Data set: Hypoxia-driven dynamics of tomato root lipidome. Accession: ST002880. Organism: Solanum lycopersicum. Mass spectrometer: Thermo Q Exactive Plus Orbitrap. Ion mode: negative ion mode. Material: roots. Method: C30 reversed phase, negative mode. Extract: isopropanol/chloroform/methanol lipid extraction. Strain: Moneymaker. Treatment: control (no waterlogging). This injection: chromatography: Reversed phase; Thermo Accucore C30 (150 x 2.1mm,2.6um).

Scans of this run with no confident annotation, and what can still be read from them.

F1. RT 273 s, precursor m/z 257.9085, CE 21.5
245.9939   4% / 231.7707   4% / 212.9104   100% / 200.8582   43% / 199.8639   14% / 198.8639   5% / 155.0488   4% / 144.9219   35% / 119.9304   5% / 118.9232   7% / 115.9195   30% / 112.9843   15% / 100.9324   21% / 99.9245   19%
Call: Likely inorganic or metal-containing ion.

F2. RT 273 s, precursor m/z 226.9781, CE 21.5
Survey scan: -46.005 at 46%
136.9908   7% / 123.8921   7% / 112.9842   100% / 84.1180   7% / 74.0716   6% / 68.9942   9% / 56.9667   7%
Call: Likely inorganic or metal-containing ion. This scan alone may not settle the call.

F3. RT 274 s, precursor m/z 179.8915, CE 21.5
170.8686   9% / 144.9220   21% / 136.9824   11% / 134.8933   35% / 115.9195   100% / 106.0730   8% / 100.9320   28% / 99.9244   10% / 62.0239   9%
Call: Likely inorganic or metal-containing ion.

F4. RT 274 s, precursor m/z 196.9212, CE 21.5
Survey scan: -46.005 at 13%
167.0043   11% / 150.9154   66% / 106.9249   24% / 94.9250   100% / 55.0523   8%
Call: Likely inorganic or metal-containing ion. This scan alone may not settle the call.

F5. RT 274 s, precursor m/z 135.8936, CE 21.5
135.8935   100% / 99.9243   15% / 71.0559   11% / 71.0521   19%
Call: Likely inorganic or metal-containing ion. This scan alone may not settle the call.

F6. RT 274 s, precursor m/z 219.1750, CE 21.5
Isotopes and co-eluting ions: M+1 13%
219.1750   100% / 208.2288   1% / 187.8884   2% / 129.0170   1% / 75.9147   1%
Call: Likely inorganic or metal-containing ion. This scan alone may not settle the call.

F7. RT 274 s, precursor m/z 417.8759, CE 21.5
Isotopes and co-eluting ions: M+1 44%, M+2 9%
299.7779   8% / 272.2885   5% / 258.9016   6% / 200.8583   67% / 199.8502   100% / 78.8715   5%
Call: Likely inorganic or metal-containing ion.

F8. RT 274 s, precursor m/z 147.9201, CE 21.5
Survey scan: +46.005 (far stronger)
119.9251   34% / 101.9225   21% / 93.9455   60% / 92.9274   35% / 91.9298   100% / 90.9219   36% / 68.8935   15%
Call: Likely inorganic or metal-containing ion.

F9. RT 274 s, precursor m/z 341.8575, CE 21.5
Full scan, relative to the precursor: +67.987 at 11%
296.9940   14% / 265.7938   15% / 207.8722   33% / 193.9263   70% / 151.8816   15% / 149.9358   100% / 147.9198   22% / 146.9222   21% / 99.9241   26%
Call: Likely inorganic or metal-containing ion.

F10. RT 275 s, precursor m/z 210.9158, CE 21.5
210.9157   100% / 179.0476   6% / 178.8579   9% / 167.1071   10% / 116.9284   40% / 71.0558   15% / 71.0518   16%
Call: Likely inorganic or metal-containing ion. This scan alone may not settle the call.

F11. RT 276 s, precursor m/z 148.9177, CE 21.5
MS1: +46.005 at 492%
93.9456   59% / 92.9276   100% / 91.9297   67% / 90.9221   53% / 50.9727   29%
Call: Likely inorganic or metal-containing ion.

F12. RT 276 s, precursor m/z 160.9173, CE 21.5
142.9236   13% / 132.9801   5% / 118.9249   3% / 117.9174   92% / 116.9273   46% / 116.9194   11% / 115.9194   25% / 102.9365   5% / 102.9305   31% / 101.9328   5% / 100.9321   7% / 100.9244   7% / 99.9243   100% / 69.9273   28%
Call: Likely inorganic or metal-containing ion. The spectrum may be mixed.

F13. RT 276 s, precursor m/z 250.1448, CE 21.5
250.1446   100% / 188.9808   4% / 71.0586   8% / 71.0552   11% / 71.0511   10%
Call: Likely inorganic or metal-containing ion. This scan alone may not settle the call.

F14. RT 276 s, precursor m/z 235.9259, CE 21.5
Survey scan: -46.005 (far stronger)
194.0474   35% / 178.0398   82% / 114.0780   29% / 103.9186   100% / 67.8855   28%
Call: Likely inorganic or metal-containing ion. This scan alone may not settle the call.

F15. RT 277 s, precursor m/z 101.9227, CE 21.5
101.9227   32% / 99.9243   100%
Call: Likely inorganic or metal-containing ion. This scan alone may not settle the call. The spectrum may be mixed.

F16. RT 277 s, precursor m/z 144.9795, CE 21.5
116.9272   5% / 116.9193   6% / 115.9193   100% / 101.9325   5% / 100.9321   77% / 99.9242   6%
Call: Likely inorganic or metal-containing ion. The spectrum may be mixed.

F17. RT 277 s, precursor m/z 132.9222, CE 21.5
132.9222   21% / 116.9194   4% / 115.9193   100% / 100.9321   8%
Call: Likely inorganic or metal-containing ion. This scan alone may not settle the call.

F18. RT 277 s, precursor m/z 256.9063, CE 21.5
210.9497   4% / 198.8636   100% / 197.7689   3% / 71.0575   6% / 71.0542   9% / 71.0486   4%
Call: Likely inorganic or metal-containing ion.

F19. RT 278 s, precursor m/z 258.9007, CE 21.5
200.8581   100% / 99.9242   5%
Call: Likely inorganic or metal-containing ion. This scan alone may not settle the call.

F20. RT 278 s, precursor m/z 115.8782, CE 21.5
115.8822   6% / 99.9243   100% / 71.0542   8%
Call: Likely inorganic or metal-containing ion. This scan alone may not settle the call. The spectrum may be mixed.

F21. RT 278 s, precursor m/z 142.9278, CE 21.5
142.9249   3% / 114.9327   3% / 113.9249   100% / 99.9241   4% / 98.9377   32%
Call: Likely inorganic or metal-containing ion.

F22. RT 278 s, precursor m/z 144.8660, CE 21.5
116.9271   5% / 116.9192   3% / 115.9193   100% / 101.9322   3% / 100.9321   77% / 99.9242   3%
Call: Likely inorganic or metal-containing ion. The spectrum may be mixed.

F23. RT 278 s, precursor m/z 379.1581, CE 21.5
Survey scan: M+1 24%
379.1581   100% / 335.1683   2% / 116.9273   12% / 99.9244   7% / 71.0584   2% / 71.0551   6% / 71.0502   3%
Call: Mass differences fit CO2 to 335.1683.

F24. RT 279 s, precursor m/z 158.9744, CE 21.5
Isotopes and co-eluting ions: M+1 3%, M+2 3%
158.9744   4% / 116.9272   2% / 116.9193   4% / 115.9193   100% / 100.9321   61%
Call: Likely inorganic or metal-containing ion.

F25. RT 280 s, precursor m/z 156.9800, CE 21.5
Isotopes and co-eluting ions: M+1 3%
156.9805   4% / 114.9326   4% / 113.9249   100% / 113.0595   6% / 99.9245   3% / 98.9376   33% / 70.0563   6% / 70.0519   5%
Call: Likely inorganic or metal-containing ion.

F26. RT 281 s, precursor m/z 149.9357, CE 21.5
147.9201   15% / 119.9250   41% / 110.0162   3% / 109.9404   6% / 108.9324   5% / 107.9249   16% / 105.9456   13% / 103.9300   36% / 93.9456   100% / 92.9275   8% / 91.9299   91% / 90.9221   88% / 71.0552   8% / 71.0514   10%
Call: Likely inorganic or metal-containing ion.

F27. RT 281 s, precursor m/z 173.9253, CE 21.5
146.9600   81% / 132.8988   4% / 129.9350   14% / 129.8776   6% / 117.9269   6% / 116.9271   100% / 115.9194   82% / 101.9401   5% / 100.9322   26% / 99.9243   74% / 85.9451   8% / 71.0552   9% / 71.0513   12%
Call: Likely inorganic or metal-containing ion.

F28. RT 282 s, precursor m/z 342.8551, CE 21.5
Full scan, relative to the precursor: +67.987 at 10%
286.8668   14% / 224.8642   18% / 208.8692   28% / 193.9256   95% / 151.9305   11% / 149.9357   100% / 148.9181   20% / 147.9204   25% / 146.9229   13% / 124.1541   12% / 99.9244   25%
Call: Likely inorganic or metal-containing ion.

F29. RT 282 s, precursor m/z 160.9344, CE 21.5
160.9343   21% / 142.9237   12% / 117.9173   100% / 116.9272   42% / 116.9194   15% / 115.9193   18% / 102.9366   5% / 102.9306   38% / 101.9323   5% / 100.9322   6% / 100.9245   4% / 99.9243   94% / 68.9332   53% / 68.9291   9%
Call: Likely inorganic or metal-containing ion. The spectrum may be mixed.
